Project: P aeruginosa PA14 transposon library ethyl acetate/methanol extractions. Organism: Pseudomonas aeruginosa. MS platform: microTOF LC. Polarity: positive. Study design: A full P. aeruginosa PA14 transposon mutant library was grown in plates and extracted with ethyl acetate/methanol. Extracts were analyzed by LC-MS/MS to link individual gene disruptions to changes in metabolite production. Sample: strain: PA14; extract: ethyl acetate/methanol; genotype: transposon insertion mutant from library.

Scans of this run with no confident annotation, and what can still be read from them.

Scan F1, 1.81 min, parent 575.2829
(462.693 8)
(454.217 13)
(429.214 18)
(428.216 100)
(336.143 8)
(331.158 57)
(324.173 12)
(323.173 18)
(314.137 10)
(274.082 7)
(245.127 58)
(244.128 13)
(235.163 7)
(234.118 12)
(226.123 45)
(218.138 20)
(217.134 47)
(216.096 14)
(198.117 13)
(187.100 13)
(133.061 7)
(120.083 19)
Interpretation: Likely NC(=O)CCC(NC(=O)C1CCCN1C(=O)C1CCCN1C(=O)C(N)Cc1ccccc1)C(=O)NC(CO)C(=O)O or a close isomer (C27H38N6O8, [M+H]+). Class: Polypeptides. Confidence 0.73.
Ranked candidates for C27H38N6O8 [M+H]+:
NC(=O)CCC(NC(=O)C1CCCN1C(=O)C1CCCN1C(=O)C(N)Cc1ccccc1)C(=O)NC(CO)C(=O)O: 73%
other: 27%

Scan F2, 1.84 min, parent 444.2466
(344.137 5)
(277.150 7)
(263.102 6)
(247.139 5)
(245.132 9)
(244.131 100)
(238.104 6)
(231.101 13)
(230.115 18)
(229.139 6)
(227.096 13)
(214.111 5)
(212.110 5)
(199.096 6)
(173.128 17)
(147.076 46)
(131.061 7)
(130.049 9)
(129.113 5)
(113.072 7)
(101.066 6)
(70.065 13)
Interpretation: Ion C19H34N5O7+, likely [M+H]+ of C19H33N5O7; structure open. A better scan would help confirm this. Confidence 0.80.

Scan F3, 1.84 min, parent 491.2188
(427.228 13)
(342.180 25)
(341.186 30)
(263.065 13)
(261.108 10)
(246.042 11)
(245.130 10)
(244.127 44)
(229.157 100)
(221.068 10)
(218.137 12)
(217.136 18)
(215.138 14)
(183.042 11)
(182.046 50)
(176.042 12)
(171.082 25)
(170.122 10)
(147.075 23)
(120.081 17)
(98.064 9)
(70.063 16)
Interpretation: Ion C20H35N4O8S+, likely [M+H]+ of C20H34N4O8S; structure open. Class: Polypeptides. A better scan would help confirm this. Confidence 0.92.

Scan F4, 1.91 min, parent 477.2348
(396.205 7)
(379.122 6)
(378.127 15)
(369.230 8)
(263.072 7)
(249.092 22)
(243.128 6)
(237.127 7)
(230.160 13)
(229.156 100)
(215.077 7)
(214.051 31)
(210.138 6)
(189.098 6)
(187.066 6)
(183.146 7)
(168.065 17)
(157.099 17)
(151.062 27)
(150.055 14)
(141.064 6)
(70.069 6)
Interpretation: Best ion formula, uncertain: C20H37N4O7S+. A better scan would help confirm this. Confidence 0.68.

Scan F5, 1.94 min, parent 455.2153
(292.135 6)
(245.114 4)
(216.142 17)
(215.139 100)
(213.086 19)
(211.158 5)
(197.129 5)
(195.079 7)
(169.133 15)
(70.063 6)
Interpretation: Ion C20H31N4O8+, likely [M+H]+ of C20H30N4O8; structure open. A better scan would help confirm this. Confidence 0.92.
Ranked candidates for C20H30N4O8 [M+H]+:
CC(C)C(NC(=O)C1CCCN1C(=O)C(CCC(=O)O)NC(=O)C1CCC(=O)N1)C(=O)O (in silico): 20%
other: 80%

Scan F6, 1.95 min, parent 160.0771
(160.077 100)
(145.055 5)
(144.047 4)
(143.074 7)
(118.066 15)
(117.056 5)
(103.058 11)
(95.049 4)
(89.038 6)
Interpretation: Ion C10H10NO+, likely [M+H]+ of C10H9NO; structure open. Confidence 0.79.
Ranked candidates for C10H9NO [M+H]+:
N-Acetylindole, CC(=O)n1ccc2ccccc21: 9%
1-methyl-1,7-dihydroquinolin-7-one, Cn1cccc2ccc(=O)cc1-2: 6%
other: 85%

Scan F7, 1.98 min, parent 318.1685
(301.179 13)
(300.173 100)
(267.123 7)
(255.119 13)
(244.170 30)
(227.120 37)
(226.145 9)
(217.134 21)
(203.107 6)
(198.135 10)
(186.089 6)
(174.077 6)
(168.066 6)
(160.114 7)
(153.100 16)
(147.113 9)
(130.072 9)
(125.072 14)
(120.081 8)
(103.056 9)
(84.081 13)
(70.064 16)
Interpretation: Best ion formula, uncertain: C18H24NO4+. A better scan would help confirm this. Some main peaks are unassigned, so the spectrum may be mixed.

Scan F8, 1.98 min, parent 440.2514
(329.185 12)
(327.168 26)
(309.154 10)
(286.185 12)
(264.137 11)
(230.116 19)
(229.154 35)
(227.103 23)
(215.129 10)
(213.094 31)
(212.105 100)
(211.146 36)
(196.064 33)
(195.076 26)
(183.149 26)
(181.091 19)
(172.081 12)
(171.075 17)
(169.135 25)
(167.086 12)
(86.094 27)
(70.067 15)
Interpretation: Ion C20H34N5O6+, likely [M+H]+ of C20H33N5O6; structure open. A better scan would help confirm this. Confidence 0.91.
Ranked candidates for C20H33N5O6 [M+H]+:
CCC(C)C(N)C(=O)N1CCCC1C(=O)NC(CC(N)=O)C(=O)N1CCCC1C(=O)O (in silico): 6%
CC(C)CC(N)C(=O)N1CCCC1C(=O)NC(CC(N)=O)C(=O)N1CCCC1C(=O)O (in silico): 5%
other: 89%

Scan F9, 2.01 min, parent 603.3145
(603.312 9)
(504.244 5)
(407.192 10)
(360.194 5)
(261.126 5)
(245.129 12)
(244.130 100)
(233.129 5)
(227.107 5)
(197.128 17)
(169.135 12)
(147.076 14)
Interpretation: Likely CC(C)C(N)C(=O)N1CCCC1C(=O)NC(Cc1ccc(O)cc1)C(=O)N1CCCC1C(=O)NC(CCC(N)=O)C(=O)O or a close isomer (C29H42N6O8, [M+H]+). Class: Polypeptides. Confidence 0.77.
Ranked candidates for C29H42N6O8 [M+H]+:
CC(C)C(N)C(=O)N1CCCC1C(=O)NC(Cc1ccc(O)cc1)C(=O)N1CCCC1C(=O)NC(CCC(N)=O)C(=O)O: 77%
other: 23%

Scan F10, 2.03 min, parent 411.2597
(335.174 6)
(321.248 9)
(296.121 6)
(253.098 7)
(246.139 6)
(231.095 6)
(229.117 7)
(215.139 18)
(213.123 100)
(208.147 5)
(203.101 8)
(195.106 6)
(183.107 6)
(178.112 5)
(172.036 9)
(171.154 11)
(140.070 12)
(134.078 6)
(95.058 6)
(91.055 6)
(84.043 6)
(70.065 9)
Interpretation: Ion C20H35N4O5+, likely [M+H]+ of C20H34N4O5; structure open. A better scan would help confirm this. Confidence 0.76.
Ranked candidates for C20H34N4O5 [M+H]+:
CC(C)C(N)C(=O)NC(C(=O)N1CCCC1C(=O)N1CCCC1C(=O)O)C(C)C: 35%
CC(C)C(N)C(=O)N1CCCC1C(=O)OC(=O)C1CCCN1C(=O)C(N)C(C)C: 5%
other: 60%

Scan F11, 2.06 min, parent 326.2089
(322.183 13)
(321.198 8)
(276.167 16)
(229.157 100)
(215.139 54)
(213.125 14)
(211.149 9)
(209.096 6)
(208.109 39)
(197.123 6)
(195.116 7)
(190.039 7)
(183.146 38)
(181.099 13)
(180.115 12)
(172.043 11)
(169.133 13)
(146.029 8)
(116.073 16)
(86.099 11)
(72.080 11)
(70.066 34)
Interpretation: Best ion formula, uncertain: C16H28N3O4+. Confidence 0.56.
Ranked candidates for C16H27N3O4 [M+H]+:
Pro-Ile-Pro, CCC(C)C(NC(=O)C1CCCN1)C(=O)N1CCCC1C(=O)O: 15%
Ile-Pro-Pro, CCC(C)C(N)C(=O)N1CCCC1C(=O)N1CCCC1C(=O)O: 10%
Pro-Pro-Ile, CCC(C)C(NC(=O)C1CCCN1C(=O)C1CCCN1)C(=O)O: 9%
Pro-Leu-Pro, CC(C)CC(NC(=O)C1CCCN1)C(=O)N1CCCC1C(=O)O: 6%
CC(C)C(NC(=O)C1CCN(C(=O)C2CCCN2)CC1)C(=O)O: 3%
other: 57%

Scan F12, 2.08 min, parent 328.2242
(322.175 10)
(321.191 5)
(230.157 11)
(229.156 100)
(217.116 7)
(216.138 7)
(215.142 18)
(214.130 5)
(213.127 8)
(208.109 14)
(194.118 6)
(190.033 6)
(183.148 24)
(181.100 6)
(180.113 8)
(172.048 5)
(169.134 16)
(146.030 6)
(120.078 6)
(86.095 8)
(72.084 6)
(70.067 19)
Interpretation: Ion C16H30N3O4+, likely [M+H]+ of C16H29N3O4; structure open. Confidence 0.95.
Ranked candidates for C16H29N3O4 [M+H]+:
Diprotin B, CC(C)CC(NC(=O)C1CCCN1C(=O)C(N)C(C)C)C(=O)O: 14%
CCC(C)C(NC(=O)C1CCCN1C(=O)C(N)C(C)C)C(=O)O: 10%
other: 76%

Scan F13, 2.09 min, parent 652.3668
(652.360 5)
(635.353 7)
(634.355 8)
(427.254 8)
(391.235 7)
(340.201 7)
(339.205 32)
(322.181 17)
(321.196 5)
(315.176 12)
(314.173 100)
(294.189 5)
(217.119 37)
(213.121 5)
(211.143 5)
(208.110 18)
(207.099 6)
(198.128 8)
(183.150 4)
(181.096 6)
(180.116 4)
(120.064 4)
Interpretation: Ion C30H50N7O9+, likely [M+H]+ of C30H49N7O9; structure open. Class: Polypeptides. Confidence 0.88.
Ranked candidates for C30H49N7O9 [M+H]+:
CC(C)CC(NC(=O)C1CCCN1C(=O)C(N)CCC(N)=O)C(=O)N1CCCC1C(=O)N1CCCC1C(=O)NC(C(=O)O)C(C)O (in silico): 13%
other: 87%

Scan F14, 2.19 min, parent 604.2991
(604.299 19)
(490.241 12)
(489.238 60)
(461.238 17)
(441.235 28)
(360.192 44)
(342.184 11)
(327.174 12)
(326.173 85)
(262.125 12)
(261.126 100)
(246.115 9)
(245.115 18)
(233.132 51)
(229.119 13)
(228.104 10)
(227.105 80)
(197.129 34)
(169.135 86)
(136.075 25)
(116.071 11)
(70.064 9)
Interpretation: Best ion formula, uncertain: C29H42N5O9+. A better scan would help confirm this. Confidence 0.65.
Ranked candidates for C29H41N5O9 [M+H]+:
beta-casochemotide-1, CC(C)C(NC(=O)C1CCCN1C(=O)C(N)Cc1ccc(O)cc1)C(=O)NC(CCC(=O)O)C(=O)N1CCCC1C(=O)O: 25%
CC(C)C(NC(=O)C1CCCN1)C(=O)NC(Cc1ccc(O)cc1)C(=O)NC(CCC(=O)O)C(=O)N1CCCC1C(=O)O (in silico): 3%
other: 72%

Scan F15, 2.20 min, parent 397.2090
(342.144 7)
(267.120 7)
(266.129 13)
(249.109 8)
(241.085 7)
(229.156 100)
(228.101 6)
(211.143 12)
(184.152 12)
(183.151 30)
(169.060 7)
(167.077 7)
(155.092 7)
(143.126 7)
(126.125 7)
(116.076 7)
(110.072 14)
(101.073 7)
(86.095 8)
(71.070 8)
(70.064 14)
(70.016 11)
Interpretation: Best ion formula, uncertain: C18H29N4O6+. This ion alone may not settle the call. Confidence 0.58.

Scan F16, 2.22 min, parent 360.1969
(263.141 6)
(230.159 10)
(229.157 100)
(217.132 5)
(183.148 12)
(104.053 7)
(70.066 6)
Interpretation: Best ion formula, uncertain: C16H30N3O4S+. A better scan would help confirm this. Confidence 0.53.
Ranked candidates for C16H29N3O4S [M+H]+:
Met-Pro-Ile, CCC(C)C(NC(=O)C1CCCN1C(=O)C(N)CCSC)C(=O)O: 18%
Met-Pro-Leu, CSCCC(N)C(=O)N1CCCC1C(=O)NC(CC(C)C)C(=O)O: 6%
other: 76%

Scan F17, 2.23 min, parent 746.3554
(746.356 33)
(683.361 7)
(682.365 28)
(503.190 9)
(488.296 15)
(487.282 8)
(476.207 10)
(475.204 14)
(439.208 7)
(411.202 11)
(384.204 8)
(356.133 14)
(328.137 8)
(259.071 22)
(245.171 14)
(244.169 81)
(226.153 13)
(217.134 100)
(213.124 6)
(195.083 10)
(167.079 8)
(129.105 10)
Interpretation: Ion C35H52N7O9S+, likely [M+H]+ of C35H51N7O9S; structure open. Confidence 0.79.
Ranked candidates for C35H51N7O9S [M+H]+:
CS(=O)CCC(NC(=O)C1CCC(=O)N1)C(=O)N1CCCC1C(=O)NC(Cc1ccccc1)C(=O)N1CCCC1C(=O)NC(CCCCN)C(=O)O (in silico): 19%
other: 81%

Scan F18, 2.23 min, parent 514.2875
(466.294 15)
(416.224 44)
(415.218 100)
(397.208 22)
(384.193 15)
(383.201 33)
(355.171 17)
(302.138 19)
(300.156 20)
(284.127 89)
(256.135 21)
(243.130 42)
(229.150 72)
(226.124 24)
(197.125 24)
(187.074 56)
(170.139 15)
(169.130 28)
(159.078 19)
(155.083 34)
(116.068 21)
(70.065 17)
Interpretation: Ion C23H40N5O8+, likely [M+H]+ of C23H39N5O8; structure open. A better scan would help confirm this. Confidence 0.78.

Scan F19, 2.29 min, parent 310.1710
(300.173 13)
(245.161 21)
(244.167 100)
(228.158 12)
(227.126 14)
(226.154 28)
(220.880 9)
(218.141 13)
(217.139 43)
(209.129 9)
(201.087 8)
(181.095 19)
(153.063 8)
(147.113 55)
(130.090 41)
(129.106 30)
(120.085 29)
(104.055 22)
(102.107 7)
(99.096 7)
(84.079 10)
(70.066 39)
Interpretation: Best ion formula, uncertain: C19H21FN3+. A better scan would help confirm this. Some main peaks are unassigned, so the spectrum may be mixed.

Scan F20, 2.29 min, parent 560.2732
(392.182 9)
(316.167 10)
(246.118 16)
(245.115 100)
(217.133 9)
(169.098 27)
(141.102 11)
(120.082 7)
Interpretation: Likely CC(N)C(=O)N1CCCC1C(=O)NC(Cc1ccccc1)C(=O)N1CCCC1C(=O)NC(CCC(=O)O)C(=O)O or a close isomer (C27H37N5O8, [M+H]+). Class: Polypeptides. Confidence 0.77.
Ranked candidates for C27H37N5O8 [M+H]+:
CC(N)C(=O)N1CCCC1C(=O)NC(Cc1ccccc1)C(=O)N1CCCC1C(=O)NC(CCC(=O)O)C(=O)O: 77%
other: 23%

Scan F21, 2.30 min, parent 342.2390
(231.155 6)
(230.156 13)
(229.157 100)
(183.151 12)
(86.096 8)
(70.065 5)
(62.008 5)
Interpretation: Likely diprotin A, CCC(C)C(N)C(=O)N1CCCC1C(=O)NC(C(=O)O)C(C)CC or a close isomer (C17H31N3O4, [M+H]+). Confidence 0.89.
Ranked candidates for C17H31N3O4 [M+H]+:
diprotin A, CCC(C)C(N)C(=O)N1CCCC1C(=O)NC(C(=O)O)C(C)CC: 38%
Ile-Pro-Leu, CCC(C)C(N)C(=O)N1CCCC1C(=O)NC(CC(C)C)C(=O)O: 6%
Leu-Pro-Ile, CCC(C)C(NC(=O)C1CCCN1C(=O)C(N)CC(C)C)C(=O)O: 5%
other: 51%

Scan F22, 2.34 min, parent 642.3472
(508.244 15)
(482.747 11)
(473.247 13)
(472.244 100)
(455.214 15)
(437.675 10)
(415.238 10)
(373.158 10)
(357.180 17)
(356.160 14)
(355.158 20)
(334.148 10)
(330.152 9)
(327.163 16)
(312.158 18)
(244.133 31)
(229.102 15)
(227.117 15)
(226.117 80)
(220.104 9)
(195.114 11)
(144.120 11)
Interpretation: Best ion formula, uncertain: C28H48N7O10+. A better scan would help confirm this. Confidence 0.77.
